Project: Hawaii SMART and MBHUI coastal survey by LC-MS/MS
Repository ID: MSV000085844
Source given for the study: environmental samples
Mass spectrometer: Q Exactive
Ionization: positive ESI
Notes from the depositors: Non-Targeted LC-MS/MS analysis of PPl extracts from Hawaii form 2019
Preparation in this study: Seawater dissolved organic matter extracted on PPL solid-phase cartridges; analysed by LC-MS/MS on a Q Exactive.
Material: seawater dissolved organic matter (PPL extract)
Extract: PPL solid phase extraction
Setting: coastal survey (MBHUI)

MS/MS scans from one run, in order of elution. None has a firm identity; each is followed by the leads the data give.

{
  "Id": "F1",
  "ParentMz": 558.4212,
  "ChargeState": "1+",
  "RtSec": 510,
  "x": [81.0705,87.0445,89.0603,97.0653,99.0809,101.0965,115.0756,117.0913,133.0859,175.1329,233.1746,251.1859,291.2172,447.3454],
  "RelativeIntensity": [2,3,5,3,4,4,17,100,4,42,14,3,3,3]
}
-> Main product ions: 233.1746 C12H25O4+, 175.1329 C9H19O3+, 117.0913 C6H13O2+, 115.0756 C6H11O2+. Tentatively PPG (9), CC(O)COC(C)COC(C)COC(C)COC(C)COC(C)COC(C)COC(C)COC(C)CO (C27H56O10, [M+NH4]+). Class: Organooxygen compounds. Confidence 0.67.
Chance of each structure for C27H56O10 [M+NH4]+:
  PPG (9), CC(O)COC(C)COC(C)COC(C)COC(C)COC(C)COC(C)COC(C)COC(C)CO (67%)
  something else (33%)

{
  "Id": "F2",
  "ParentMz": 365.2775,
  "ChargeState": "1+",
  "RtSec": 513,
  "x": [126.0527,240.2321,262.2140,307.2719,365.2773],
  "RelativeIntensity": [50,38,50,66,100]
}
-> Assigned ions: 262.2140 C15H29NNaO+, 240.2321 C15H30NO+, 126.0527 C4H9NNaO2+. Composition C19H38N2NaO3+; not identified further. Class: Carboxylic acids and derivatives. Confidence 0.98.

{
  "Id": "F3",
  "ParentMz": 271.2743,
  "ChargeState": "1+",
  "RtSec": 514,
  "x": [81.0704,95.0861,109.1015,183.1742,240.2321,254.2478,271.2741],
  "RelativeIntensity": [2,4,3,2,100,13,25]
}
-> Precursor loses NH3 to 254.2478, CH5N to 240.2321. Assigned ions: 254.2478 C16H32NO+, 240.2321 C15H30NO+, 95.0861 C7H11+. Tentatively N-[3-(methylamino)propyl]dodecanamide, CCCCCCCCCCCC(=O)NCCCNC or a related isomer (C16H34N2O, [M+H]+). Confidence 0.67.
Chance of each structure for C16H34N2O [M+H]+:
  N-[3-(methylamino)propyl]dodecanamide, CCCCCCCCCCCC(=O)NCCCNC (67%)
  something else (33%)

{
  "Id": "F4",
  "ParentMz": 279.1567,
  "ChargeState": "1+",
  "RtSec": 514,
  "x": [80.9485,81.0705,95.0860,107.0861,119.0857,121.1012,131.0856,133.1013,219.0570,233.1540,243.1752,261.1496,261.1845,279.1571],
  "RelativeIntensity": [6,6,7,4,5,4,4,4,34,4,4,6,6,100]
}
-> Main product ions: 133.1013 C10H13+, 121.1012 C9H13+, 119.0857 C9H11+, 107.0861 C8H11+, 95.0860 C7H11+, 81.0705 C6H9+. Best ion formula, uncertain: C14H24NaO4+.

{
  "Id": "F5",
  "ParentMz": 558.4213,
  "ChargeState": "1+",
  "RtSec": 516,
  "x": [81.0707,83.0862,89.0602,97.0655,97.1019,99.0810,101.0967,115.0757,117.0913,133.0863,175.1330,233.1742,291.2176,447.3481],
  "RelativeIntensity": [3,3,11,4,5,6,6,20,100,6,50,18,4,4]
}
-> Fragment formulas: 175.1330 C9H19O3+, 117.0913 C6H13O2+. Tentatively PPG (9), CC(O)COC(C)COC(C)COC(C)COC(C)COC(C)COC(C)COC(C)COC(C)CO (C27H56O10, [M+NH4]+). Class: Organooxygen compounds. Confidence 0.66.
Chance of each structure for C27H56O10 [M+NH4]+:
  PPG (9), CC(O)COC(C)COC(C)COC(C)COC(C)COC(C)COC(C)COC(C)COC(C)CO (66%)
  something else (34%)

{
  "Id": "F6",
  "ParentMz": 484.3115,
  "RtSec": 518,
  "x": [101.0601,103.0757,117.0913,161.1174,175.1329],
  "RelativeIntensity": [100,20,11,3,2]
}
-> Fragments: 117.0913 C6H13O2+, 103.0757 C5H11O2+, 101.0601 C5H9O2+. Best ion formula, uncertain: C22H46NO10+. Confidence 0.51.

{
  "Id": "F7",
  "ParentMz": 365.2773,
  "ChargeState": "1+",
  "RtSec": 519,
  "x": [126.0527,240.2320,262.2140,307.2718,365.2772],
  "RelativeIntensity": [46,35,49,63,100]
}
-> Fragments: 262.2140 C15H29NNaO+, 240.2320 C15H30NO+, 126.0527 C4H9NNaO2+. Composition C19H38N2NaO3+; not identified further. Class: Carboxylic acids and derivatives. Confidence 0.98.

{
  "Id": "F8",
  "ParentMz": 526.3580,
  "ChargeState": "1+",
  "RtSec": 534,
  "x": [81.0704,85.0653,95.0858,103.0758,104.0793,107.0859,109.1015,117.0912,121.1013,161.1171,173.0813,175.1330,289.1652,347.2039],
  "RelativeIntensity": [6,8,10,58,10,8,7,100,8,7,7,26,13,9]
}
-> Formula candidates: C25H52NO10+, score 0.66. The first would be C25H48O10 as [M+NH4]+. Under C25H52NO10+: assigned ions: 289.1652 C14H25O6+, 175.1330 C9H19O3+, 117.0912 C6H13O2+, 103.0758 C5H11O2+.
